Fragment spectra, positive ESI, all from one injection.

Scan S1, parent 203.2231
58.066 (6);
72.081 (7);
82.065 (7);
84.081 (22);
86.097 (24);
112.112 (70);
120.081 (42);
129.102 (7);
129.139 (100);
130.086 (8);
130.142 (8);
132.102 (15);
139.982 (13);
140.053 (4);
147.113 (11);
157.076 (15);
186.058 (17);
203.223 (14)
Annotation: Ion formula C10H27N4+; adduct and structure open. A better scan would help confirm this. Much of the strong signal is not assigned to this ion. RT 42 s.

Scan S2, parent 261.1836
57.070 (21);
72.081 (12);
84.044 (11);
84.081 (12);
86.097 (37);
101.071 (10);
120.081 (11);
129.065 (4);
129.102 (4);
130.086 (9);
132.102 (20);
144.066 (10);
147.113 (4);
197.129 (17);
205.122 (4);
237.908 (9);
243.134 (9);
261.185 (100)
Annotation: Small ions: 86.097 C5H12N+, 84.081 C5H10N+, 72.081 C4H10N+, 57.070 C4H9+. Often a marker: 86.097 (leucine or isoleucine immonium), 84.081 (lysine or pipecolate immonium); isomers are possible. No confident formula. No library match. RT 43 s.

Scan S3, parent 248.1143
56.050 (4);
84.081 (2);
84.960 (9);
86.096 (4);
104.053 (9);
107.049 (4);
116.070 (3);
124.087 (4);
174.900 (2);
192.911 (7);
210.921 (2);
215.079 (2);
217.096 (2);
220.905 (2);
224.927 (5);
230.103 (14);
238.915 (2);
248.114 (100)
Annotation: Tentative composition C11H14N5O2+. A better scan would help confirm this. RT 46 s.

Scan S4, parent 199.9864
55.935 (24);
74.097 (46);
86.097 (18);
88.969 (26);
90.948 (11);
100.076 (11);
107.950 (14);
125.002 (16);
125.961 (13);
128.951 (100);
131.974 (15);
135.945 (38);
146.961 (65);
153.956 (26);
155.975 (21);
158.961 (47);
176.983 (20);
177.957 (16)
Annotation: Likely inorganic or metal-containing ion. Confidence 0.80. RT 47 s.

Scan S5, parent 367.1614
60.045 (100) [C2H6NO+];
70.029 (5) [C3H4NO+];
72.081 (5) [C4H10N+];
90.977 (19);
110.072 (14) [C5H8N3+];
115.050 (26) [C4H7N2O2+];
120.081 (24) [C8H10N+];
157.061 (32) [C6H9N2O3+];
166.087 (14) [C9H12NO2+];
167.045 (12) [C7H7N2O3+];
174.088 (11) [C6H12N3O3+];
185.056 (22) [C7H9N2O4+];
200.070 (5) [C12H10NO2+];
202.082 (62) [C7H12N3O4+];
203.086 (5);
246.077 (4) [C13H12NO4+];
304.129 (20) [C15H18N3O4+ (CH5NO2 lost)];
305.133 (4)
Annotation: [M+H]+ of C16H22N4O6; a weak lead is Ser-Asn-Phe, NC(=O)CC(NC(=O)C(N)CO)C(=O)NC(Cc1ccccc1)C(=O)O or something close to it. Class: Polypeptides. Confidence 0.56. RT 48 s.
Possible structures for C16H22N4O6 [M+H]+ (probability): 56% Ser-Asn-Phe, NC(=O)CC(NC(=O)C(N)CO)C(=O)NC(Cc1ccccc1)C(=O)O | 44% something else

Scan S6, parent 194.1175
58.066 (15) [C3H8N+];
70.065 (2) [C4H8N+];
89.060 (2);
97.065 (1);
107.049 (3) [C7H7O+ (C4H9NO lost)];
135.044 (49) [C8H7O2+ (C3H9N lost)];
136.047 (6);
137.107 (1);
138.066 (9);
141.970 (3);
148.112 (1);
149.060 (1);
169.974 (1);
170.973 (5);
176.107 (3) [C11H14NO+ (H2O lost)];
178.123 (1);
188.924 (1);
194.118 (100) [C11H16NO2+ (precursor)]
Annotation: Ion C11H16NO2+, likely [M]+ of C11H16NO2; structure open. Confidence 0.83. RT 49 s.
Possible structures for C11H16NO2 [M]+ (probability): 54% (4-carboxyphenyl)methyl-trimethylazanium, C[N+](C)(C)Cc1ccc(C(=O)O)cc1 | 6% (3-carboxyphenyl)methyl-trimethylazanium, C[N+](C)(C)Cc1cccc(C(=O)O)c1 | 40% something else

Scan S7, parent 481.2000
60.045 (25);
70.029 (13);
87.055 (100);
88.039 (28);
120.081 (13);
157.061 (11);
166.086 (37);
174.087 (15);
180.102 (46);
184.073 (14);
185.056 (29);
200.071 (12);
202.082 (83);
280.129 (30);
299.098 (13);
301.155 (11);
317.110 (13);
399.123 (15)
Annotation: Small ions: 157.061 C6H9N2O3+, 120.081 C8H10N+, 88.039 C3H6NO2+, 87.055 C3H7N2O+, 70.029 C3H4NO+, 60.045 C2H6NO+. Ranked ion formulas (unconfirmed): C19H33N2O12+ (93% of fragment height); C23H33N2O7S+ (93% of fragment height). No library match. RT 49 s.

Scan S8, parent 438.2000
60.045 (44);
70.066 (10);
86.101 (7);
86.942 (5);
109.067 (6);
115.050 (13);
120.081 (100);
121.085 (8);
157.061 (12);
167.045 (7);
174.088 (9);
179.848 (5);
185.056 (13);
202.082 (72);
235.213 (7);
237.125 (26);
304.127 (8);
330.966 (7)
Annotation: Small ions: 120.081 C8H10N+, 70.066 C4H8N+, 60.045 C2H6NO+. Often a marker: 120.081 (phenylalanine immonium); isomers are possible. No confident formula. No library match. RT 53 s.

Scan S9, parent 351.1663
70.065 (5) [C4H8N+];
86.097 (14) [C5H12N+];
87.055 (9) [C3H7N2O+];
90.977 (11);
104.053 (7);
120.081 (100) [C8H10N+];
121.084 (10);
130.065 (22) [C9H8N+];
172.076 (8) [C11H10NO+];
175.087 (29) [C10H11N2O+];
200.071 (15) [C12H10NO2+];
217.098 (27) [C12H13N2O2+];
217.137 (11);
229.097 (12) [C13H13N2O2+];
234.124 (79) [C12H16N3O2+];
235.128 (14);
262.118 (8) [C13H16N3O3+ (C3H7NO2 lost)];
317.114 (10)
Annotation: [M+H]+ of C16H22N4O5; a weak lead is Asn-Phe-Ala, CC(NC(=O)C(Cc1ccccc1)NC(=O)C(N)CC(N)=O)C(=O)O or something close to it. Confidence 0.51. RT 56 s.
Possible structures for C16H22N4O5 [M+H]+ (probability): 12% Asn-Phe-Ala, CC(NC(=O)C(Cc1ccccc1)NC(=O)C(N)CC(N)=O)C(=O)O | 88% something else

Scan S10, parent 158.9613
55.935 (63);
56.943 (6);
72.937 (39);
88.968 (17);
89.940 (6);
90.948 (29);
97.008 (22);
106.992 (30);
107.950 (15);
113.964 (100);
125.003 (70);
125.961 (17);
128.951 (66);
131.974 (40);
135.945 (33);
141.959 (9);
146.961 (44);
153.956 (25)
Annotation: Likely inorganic or metal-containing ion. Confidence 0.80. RT 56 s.

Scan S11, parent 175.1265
70.065 (1);
75.027 (100) [C3H7S+];
76.030 (3);
84.081 (1);
97.008 (7);
106.992 (19);
118.086 (2);
125.003 (39);
126.956 (3);
133.950 (1);
151.938 (1);
158.003 (12);
175.126 (36) [C8H19N2S+ (precursor)]
Annotation: Ion C8H19N2S+, likely [M+H]+ of C8H18N2S; structure open. Confidence 0.73. RT 59 s.
Possible structures for C8H18N2S [M+H]+ (probability): 39% N-(2-methylsulfanylethyl)piperidin-4-amine, CSCCNC1CCNCC1 | 61% something else

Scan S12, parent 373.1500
52.990 (4);
70.066 (6) [C4H8N+];
72.081 (28) [C4H10N+];
84.045 (7) [C4H6NO+];
84.081 (6) [C5H10N+];
86.096 (42) [C5H12N+];
88.876 (5);
90.977 (12);
110.071 (11) [C5H8N3+];
129.102 (8) [C6H13N2O+];
130.049 (7) [C5H8NO3+];
155.043 (6) [C4H8N2NaO3+];
173.129 (8);
249.160 (9) [C14H21N2O2+];
313.132 (5);
373.146 (100) [C16H22N4NaO5+ (precursor)]
Annotation: Tentative composition C16H22N4NaO5+. Another ion of the same compound would help confirm this. Confidence 0.58. RT 61 s.

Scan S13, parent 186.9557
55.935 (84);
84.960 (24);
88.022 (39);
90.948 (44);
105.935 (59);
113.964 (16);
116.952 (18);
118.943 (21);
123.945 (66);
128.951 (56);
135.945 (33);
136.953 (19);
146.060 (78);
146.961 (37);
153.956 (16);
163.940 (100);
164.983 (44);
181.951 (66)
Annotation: Likely inorganic or metal-containing ion. Confidence 0.80. RT 62 s.

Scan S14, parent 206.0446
55.935 (2);
79.110 (2);
84.081 (2);
116.052 (4);
125.059 (3);
128.951 (10);
146.961 (3);
147.080 (5);
163.940 (12);
165.113 (5);
178.050 (100) [C9H8NO3+ (CO lost)];
179.053 (9);
181.950 (5);
188.070 (5);
206.045 (98) [C10H8NO4+ (precursor)]
Annotation: [M+H]+ of C10H7NO4; best candidate, uncertain: xanthurenic acid, O=C(O)c1cc(O)c2cccc(O)c2n1. Class: Quinolines and derivatives. Confidence 0.69. RT 65 s.
Possible structures for C10H7NO4 [M+H]+ (probability): 69% xanthurenic acid, O=C(O)c1cc(O)c2cccc(O)c2n1 | 31% something else

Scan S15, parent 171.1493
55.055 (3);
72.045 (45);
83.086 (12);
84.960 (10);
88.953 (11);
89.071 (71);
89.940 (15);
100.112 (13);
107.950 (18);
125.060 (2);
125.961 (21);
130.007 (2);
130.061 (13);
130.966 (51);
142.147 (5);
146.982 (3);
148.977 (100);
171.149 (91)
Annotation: Tentative composition C9H19N2O+. Much of the strong signal is not assigned to this ion. RT 68 s.

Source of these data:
Organism: Mus musculus
Mass spectrometer: Q Exactive
Preparation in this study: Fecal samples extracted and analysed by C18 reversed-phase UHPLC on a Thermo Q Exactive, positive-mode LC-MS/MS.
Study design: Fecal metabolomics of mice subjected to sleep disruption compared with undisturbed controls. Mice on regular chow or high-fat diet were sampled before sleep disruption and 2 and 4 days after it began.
Strain: C57BL/6N
Time: before sleep disruption
Treatment: sleep disruption
Medium: high-fat diet
Method: C18 RP UHPLC, Q Exactive, positive mode
Material: feces
Latitude and longitude as deposited: 42.06 N, 87.67 W
Title: ONR MouseStudy
Accession: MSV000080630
